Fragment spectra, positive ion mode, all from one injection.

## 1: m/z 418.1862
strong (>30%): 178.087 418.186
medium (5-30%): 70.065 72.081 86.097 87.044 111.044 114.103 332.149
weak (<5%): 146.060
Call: Candidate ion formulas, none certain: C22H28NO7+ (85% of fragment height). Assuming C22H28NO7+: peaks explained: 332.149 C18H22NO5+, 178.087 C10H12NO2+, 111.044 C6H7O2+, 87.044 C4H7O2+. Elutes at 2.3 min.

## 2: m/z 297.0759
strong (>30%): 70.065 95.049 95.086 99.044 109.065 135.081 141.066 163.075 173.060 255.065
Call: Losses from the precursor: C2H2O to 255.065. Low-mass fragments fit 141.066 C6H9N2O2+, 109.065 C7H9O+, 99.044 C5H7O2+, 95.086 C7H11+, 95.049 C6H7O+, 70.065 C4H8N+. Elutes at 2.6 min.

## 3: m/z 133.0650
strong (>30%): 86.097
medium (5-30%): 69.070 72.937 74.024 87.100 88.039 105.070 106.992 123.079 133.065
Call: Losses from the precursor: CO to 105.070. Low-mass fragments fit 105.070 C8H9+, 86.097 C5H12N+, 69.070 C5H9+. Elutes at 1.4 min.

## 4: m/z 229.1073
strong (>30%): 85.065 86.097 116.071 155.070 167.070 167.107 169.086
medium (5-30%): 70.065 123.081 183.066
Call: Losses from the precursor: C2H6O to 183.066, C2H4O2 to 169.086. Low-mass fragments fit 155.070 C8H11O3+, 123.081 C8H11O+, 86.097 C5H12N+, 85.065 C5H9O+, 70.065 C4H8N+. Elutes at 1.4 min.

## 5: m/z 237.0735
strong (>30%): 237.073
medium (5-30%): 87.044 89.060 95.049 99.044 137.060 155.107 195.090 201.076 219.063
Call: Best ion formula, uncertain: C10H14NaO5+. Confidence 0.81. Elutes at 1.5 min.
Assigned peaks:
87.044 C4H7O2+
89.060 C4H9O2+
95.049 C6H7O+
99.044 C5H7O2+
137.060 C8H9O2+
201.076 C9H13O5+ (loss of CHNa)
219.063 C10H12NaO4+ (loss of H2O)
237.073 C10H14NaO5+ precursor

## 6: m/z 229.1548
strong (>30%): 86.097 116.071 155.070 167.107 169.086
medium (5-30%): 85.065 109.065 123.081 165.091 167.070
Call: C11H21N2O3+; most likely C11H20N2O3 as [M+H]+. No structure assigned. Class: Carboxylic acids and derivatives. Confidence 0.81. Elutes at 1.4 min.
Chance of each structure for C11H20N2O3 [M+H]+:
0.14 Leucylproline, CC(C)CC(N)C(=O)N1CCCC1C(=O)O
0.86 none of these
Assigned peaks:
85.065 C5H9O+
86.097 C5H12N+
109.065 C7H9O+
116.071 C5H10NO2+
123.081 C8H11O+
155.070 C8H11O3+ (loss of C3H10N2)
165.091 C10H13O2+ (loss of CH8N2O)
167.107 C10H15O2+ (loss of CH6N2O)
169.086 C9H13O3+ (loss of C2H8N2)

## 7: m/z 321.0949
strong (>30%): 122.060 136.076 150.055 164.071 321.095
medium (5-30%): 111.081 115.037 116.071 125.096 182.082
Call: Low-mass fragments fit 136.076 C8H10NO+, 125.096 C8H13O+, 122.060 C7H8NO+, 116.071 C5H10NO2+, 111.081 C7H11O+. Elutes at 2.5 min.

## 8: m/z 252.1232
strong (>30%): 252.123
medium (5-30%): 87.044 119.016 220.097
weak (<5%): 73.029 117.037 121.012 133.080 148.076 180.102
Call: C13H18NO4+; most likely C13H17NO4 as [M+H]+. No structure assigned. Elutes at 1.7 min.

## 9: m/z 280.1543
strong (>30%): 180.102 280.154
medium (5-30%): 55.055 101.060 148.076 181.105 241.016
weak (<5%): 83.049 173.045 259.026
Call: Best ion formula, uncertain: C15H22NO4+. Confidence 0.74. Elutes at 2.2 min.
Assigned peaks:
55.055 C4H7+
83.049 C5H7O+
101.060 C5H9O2+
148.076 C9H10NO+
180.102 C10H14NO2+
280.154 C15H22NO4+ precursor

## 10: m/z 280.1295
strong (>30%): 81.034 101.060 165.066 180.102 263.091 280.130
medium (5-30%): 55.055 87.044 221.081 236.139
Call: Candidate ion formulas, none certain: C13H18N3O4+ (82% of fragment height). Top candidate: [M+H]+ of C13H17N3O4. Assuming C13H18N3O4+: fragment formulas: 236.139 C12H18N3O2+, 221.081 C12H13O4+, 180.102 C10H14NO2+, 165.066 C8H9N2O2+, 101.060 C5H9O2+, 87.044 C4H7O2+, 81.034 C5H5O+, 55.055 C4H7+. Losses from the precursor: CO2 to 236.139. Elutes at 2.2 min.

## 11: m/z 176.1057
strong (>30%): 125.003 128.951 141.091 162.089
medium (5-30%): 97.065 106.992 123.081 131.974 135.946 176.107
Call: Low-mass fragments fit 123.081 C8H11O+, 97.065 C6H9O+. Elutes at 1.7 min.

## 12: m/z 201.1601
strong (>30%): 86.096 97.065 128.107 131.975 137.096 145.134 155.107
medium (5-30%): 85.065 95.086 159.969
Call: Best ion formula, uncertain: C10H21N2O2+. Confidence 0.67. Elutes at 1.4 min.
Chance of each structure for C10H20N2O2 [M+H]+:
0.11 CCC(=O)NCCCCCNC(C)=O (in silico)
0.89 none of these
Assigned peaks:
85.065 C5H9O+
86.096 C5H12N+
95.086 C7H11+
97.065 C6H9O+
128.107 C7H14NO+ (loss of C3H7NO)
137.096 C9H13O+ (loss of CH8N2O)
145.134 C7H17N2O+ (loss of C3H4O)
155.107 C9H15O2+ (loss of CH6N2)

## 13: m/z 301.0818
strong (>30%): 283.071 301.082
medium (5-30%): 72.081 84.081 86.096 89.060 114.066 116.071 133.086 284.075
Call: [M+H]+ of C15H12N2O5; best candidate, uncertain: CN(C)c1ccc2nc3c(C(=O)O)cc(=O)c(O)c-3oc2c1. Confidence 0.50. Elutes at 1.5 min.
Chance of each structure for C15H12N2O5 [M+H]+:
0.50 CN(C)c1ccc2nc3c(C(=O)O)cc(=O)c(O)c-3oc2c1
0.07 5-[[4-(carboxymethyl)phenyl]diazenyl]-2-hydroxybenzoic acid, O=C(O)Cc1ccc(N=Nc2ccc(O)c(C(=O)O)c2)cc1
0.43 none of these
Assigned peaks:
283.071 C15H11N2O4+ (loss of H2O)
301.082 C15H13N2O5+ precursor

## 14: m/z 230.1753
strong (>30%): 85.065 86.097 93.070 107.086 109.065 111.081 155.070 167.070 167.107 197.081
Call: Best ion formula, uncertain: C12H24NO3+. Confidence 0.89. Elutes at 1.5 min.
Assigned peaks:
85.065 C5H9O+
93.070 C7H9+
107.086 C8H11+
109.065 C7H9O+
111.081 C7H11O+
167.107 C10H15O2+ (loss of C2H9NO)

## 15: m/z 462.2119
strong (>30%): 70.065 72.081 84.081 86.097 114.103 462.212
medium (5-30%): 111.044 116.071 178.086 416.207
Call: Losses from the precursor: CH2O2 to 416.207. Low-mass fragments fit 116.071 C5H10NO2+, 114.103 C5H12N3+, 111.044 C6H7O2+, 86.097 C5H12N+, 84.081 C5H10N+, 72.081 C4H10N+, 70.065 C4H8N+. Elutes at 2.4 min.

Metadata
Organism or sample type: Homo sapiens
Mass spectrometer: Q Exactive
Study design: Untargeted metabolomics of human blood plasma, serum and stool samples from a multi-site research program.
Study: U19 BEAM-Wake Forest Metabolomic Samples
Tags: Serum, Plasma, Fecal
MassIVE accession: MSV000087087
